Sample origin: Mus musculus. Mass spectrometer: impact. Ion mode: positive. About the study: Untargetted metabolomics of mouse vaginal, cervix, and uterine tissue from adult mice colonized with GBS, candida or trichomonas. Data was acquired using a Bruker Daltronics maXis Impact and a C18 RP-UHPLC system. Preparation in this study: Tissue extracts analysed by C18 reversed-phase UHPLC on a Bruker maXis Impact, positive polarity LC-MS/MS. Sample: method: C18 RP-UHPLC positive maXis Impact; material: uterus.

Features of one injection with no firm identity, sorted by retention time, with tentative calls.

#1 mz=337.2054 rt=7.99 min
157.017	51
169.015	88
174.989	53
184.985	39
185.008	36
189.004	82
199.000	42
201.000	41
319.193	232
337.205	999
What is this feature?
Best ion formula, uncertain: C19H30ClN2O+. This scan alone may not settle the call.

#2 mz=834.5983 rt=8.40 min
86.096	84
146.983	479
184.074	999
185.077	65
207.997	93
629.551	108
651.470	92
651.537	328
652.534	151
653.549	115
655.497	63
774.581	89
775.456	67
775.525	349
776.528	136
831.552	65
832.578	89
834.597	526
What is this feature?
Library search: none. Formula: undetermined. Precursor loses C3H9N to 775.525. By mass alone: 86.096 C5H12N+.

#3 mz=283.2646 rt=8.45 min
69.071	481
83.086	777	C6H11+
85.103	399
88.075	513
95.086	890	C7H11+
97.104	466
107.087	999	C8H11+
109.099	419
121.101	828	C9H13+
Identity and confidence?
Tentatively the lipid FA 18:1 (C18H34O2, [M+H]+). This scan alone may not settle the call.

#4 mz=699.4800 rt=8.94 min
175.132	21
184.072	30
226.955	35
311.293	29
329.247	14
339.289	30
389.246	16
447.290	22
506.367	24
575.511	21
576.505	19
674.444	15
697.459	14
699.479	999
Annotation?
Best ion formula, uncertain: C38H69NO8P+. The selected precursor is its M+1 isotope peak.

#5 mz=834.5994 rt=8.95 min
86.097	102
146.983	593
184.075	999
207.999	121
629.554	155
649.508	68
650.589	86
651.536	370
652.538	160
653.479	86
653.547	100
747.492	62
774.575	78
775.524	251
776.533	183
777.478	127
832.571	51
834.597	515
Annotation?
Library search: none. Formula: undetermined. Precursor loses C3H9N to 775.524. By mass alone: 86.097 C5H12N+.

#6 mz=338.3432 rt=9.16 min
81.070	400	C6H9+
83.086	876	C6H11+
95.085	602	C7H11+
97.066	506	C6H9O+
97.102	999	C7H13+
100.076	574	C5H10NO+
107.086	483	C8H11+
109.102	512	C8H13+
111.081	456	C7H11O+
111.117	429	C8H15+
114.092	537	C6H12NO+
121.101	608	C9H13+
125.096	406	C8H13O+
128.108	412	C7H14NO+
135.117	851	C10H15+
149.133	602	C11H17+
321.317	425	C22H41O+ (NH3 lost)
338.343	713	C22H44NO+ precursor
What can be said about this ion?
C22H44NO+; most likely C22H43NO as [M+H]+. No structure assigned. Class: Fatty Acyls.

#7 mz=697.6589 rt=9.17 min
226.953	117
309.282	112
311.295	104	C20H39O2+
360.326	999
361.330	207
362.332	52
514.460	35
575.503	44
What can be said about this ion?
Composition C44H86N2NaO2+; not identified further. This scan alone may not settle the call.

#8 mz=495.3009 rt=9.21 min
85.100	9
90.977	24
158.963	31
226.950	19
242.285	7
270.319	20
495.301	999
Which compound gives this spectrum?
Composition C29H45NaO3P+; not identified further. Another ion of the same compound would help confirm this.
